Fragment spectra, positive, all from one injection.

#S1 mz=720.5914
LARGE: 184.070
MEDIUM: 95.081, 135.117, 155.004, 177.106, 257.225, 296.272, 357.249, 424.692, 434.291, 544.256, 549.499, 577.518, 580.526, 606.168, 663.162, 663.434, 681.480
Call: Tentative composition C40H83NO7P+. RT 7.6 min.

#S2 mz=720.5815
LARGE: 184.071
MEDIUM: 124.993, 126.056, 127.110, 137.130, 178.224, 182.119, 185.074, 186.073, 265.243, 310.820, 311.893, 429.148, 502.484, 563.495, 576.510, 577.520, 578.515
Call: No annotation. RT 8.1 min.

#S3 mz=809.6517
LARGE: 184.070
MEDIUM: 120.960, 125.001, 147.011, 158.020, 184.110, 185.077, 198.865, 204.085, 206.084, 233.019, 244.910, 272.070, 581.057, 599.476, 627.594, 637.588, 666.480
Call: Tentative composition C47H90N2O6P+. RT 8.3 min.

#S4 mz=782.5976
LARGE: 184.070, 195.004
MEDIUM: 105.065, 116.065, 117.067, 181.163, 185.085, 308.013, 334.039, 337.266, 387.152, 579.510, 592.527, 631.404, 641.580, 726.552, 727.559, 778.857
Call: Mass differences fit C2H8NO4P to 641.580. RT 8.6 min.

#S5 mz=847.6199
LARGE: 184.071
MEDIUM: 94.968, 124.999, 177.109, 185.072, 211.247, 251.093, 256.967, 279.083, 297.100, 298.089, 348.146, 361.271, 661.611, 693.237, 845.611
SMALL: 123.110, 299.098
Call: Tentative composition C46H89NO10P+. The selected precursor is its M+1 isotope peak. RT 9.8 min.

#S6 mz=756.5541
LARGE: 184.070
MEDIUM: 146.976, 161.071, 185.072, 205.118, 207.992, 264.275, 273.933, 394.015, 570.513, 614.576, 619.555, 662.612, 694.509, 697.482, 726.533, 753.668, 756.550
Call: Tentative composition C42H79NO8P+. RT 9.9 min.

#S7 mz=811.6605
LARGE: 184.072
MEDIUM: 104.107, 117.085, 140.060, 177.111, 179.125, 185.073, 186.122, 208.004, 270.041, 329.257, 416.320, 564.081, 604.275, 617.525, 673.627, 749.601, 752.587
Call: Mass differences fit C3H9N to 752.587. RT 10.3 min.

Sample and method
Mass spectrometer: maXis
Run type: blank
Title: 3D WinCF Tubes
